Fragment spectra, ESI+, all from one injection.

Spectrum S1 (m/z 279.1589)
149.0234 999 C8H5O3+
214.9072 446
279.1562 145 C16H23O4+ precursor
241.0279 58
166.0446 56
216.2580 56
94.9594 52
59.0493 52 C3H7O+
89.8644 49
117.8780 48
Which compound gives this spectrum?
C16H23O4+; most likely C16H22O4 as [M+H]+. No structure assigned. Estimated probability 0.85. RT 30.6 min.
Chance of each structure for C16H22O4 [M+H]+: Octyl hydrogen phthalate, CCCCCCCCOC(=O)c1ccccc1C(=O)O (13%) | Dibutyl phthalate, CCCCOC(=O)c1ccccc1C(=O)OCCCC (3%) | Diisobutyl phthalate, CC(C)COC(=O)c1ccccc1C(=O)OCC(C)C (3%) | not listed (81%)

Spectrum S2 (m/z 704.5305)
510.4882 999 C32H64NO3+
528.4994 344 C32H66NO4+
284.2945 312 C18H38NO+
266.2846 246 C18H36N+
216.8349 127
244.2270 118 C14H30NO2+
492.4772 72 C32H62NO2+
81.0697 58 C6H9+
686.5212 50 C38H72NO9+ (H2O lost)
302.3043 39
60.0446 39
300.2266 33
217.8743 32
455.5198 32
97.1013 31
221.7897 31
490.3086 31
345.2856 30
Which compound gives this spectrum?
Tentatively Alpha-Galactouronosylceramide II, CCCCCCCCCCCCCCCC(O)C(COC1OC(C(=O)O)C(O)C(O)C1O)NC(=O)C(O)CCCCCCCCCCCC or a related isomer (C38H73NO10, [M+H]+). Likely class: Sphingolipids. Estimated probability 0.68. RT 30.6 min.
Chance of each structure for C38H73NO10 [M+H]+: Alpha-Galactouronosylceramide II, CCCCCCCCCCCCCCCC(O)C(COC1OC(C(=O)O)C(O)C(O)C1O)NC(=O)C(O)CCCCCCCCCCCC (68%) | not listed (32%)

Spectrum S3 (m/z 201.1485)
123.1170 999 C9H15+ (C2H6O3 lost)
201.1476 552 C11H21O3+ precursor
151.0759 413
147.1170 340 C11H15+ (3 H2O lost)
168.2091 323
Identity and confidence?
C11H21O3+; most likely C11H20O3 as [M+H]+. No structure assigned. Estimated probability 0.72. RT 30.9 min.

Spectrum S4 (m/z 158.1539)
158.1541 999 C9H20NO+ precursor
102.0915 85 C5H12NO+ (C4H8 lost)
56.9988 43
Best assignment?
C9H20NO+; most likely C9H19NO as [M+H]+. No structure assigned. This scan alone may not settle the call. Estimated probability 0.91. RT 30.6 min.

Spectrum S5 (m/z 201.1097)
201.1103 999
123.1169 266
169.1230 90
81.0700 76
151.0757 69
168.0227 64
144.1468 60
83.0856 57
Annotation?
Unknown. RT 31.2 min.

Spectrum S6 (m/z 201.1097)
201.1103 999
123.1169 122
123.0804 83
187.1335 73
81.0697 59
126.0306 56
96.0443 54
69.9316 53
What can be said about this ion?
Ion formula probably C8H18NaO4+. This spectrum alone may not be enough to confirm it. RT 32.0 min.

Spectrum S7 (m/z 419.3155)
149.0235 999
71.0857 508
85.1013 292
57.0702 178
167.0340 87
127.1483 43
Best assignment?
Formula candidates: C26H43O4+ (71% of fragment height). If C26H43O4+: peaks explained: 167.0340 C8H7O4+, 149.0235 C8H5O3+, 127.1483 C9H19+, 85.1013 C6H13+, 71.0857 C5H11+, 57.0702 C4H9+. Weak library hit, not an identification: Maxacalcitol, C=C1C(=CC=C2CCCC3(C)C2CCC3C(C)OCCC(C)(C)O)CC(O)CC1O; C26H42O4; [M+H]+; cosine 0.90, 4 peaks. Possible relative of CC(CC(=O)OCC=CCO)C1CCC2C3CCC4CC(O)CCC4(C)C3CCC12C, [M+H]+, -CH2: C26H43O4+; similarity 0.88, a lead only. RT 30.9 min.

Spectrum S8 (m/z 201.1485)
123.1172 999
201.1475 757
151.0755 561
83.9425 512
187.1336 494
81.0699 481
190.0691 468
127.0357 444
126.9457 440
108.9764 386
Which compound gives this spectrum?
Ion formula probably C11H21O3+. RT 31.9 min.

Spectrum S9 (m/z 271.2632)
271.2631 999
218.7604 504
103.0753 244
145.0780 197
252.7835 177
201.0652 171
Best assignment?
Ion formula probably C17H35O2+. This scan alone may not settle the call. RT 30.8 min.

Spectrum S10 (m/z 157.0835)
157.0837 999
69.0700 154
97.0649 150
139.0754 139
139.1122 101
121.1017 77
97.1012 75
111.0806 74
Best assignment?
C6H14NaO3+; most likely C6H14O3 as [M+Na]+. No structure assigned. RT 30.3 min.

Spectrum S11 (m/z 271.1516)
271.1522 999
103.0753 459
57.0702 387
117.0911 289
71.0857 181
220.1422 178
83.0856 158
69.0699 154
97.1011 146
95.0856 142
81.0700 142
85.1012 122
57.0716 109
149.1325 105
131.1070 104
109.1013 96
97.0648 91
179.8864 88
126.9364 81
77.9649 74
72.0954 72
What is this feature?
Low-mass fragments fit 131.1070 C7H15O2+, 117.0911 C6H13O2+, 109.1013 C8H13+, 103.0753 C5H11O2+, 97.1011 C7H13+, 95.0856 C7H11+, 85.1012 C6H13+, 83.0856 C6H11+, 81.0700 C6H9+, 71.0857 C5H11+, 69.0699 C5H9+, 57.0702 C4H9+. RT 30.5 min.

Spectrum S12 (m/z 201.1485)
123.1167 999 C9H15+ (C2H6O3 lost)
201.1472 821 C11H21O3+ precursor
81.0699 421 C6H9+
95.0855 373 C7H11+
73.9067 249
What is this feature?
C11H21O3+; most likely C11H20O3 as [M+H]+. No structure assigned. Estimated probability 0.86. RT 31.5 min.

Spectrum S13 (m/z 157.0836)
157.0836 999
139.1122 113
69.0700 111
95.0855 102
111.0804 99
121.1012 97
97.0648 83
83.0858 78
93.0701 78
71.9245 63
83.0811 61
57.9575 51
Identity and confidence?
Ion formula probably C6H14NaO3+. This spectrum alone may not be enough to confirm it. RT 31.0 min.

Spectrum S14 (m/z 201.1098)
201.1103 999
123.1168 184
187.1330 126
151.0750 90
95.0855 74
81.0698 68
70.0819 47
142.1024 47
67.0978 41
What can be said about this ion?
Ion formula probably C8H18NaO4+. This spectrum alone may not be enough to confirm it. RT 30.9 min.

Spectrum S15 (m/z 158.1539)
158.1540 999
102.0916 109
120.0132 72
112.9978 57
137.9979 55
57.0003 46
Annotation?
C9H20NO+; most likely C9H19NO as [M+H]+. No structure assigned. RT 31.1 min.

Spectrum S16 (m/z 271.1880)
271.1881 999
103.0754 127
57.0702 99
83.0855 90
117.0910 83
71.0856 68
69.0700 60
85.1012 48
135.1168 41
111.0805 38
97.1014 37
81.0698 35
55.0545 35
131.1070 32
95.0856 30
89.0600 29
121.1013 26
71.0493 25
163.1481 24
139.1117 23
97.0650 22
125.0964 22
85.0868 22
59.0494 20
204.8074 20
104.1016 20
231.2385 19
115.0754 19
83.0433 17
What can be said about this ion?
Low-mass fragments fit 131.1070 C7H15O2+, 117.0910 C6H13O2+, 103.0754 C5H11O2+, 89.0600 C4H9O2+, 85.1012 C6H13+, 71.0856 C5H11+, 71.0493 C4H7O+, 69.0700 C5H9+, 59.0494 C3H7O+, 57.0702 C4H9+, 55.0545 C4H7+. Possible markers: 89.0600 (polyethylene glycol unit). Formula candidates: C13H28NaO4+ (100% of fragment height). RT 30.4 min.

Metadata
Source given for the study: environmental samples
Run details: method: laboratory 24; extract: PPL solid-phase extraction; material: algae extract 15% in marine DOM
Study: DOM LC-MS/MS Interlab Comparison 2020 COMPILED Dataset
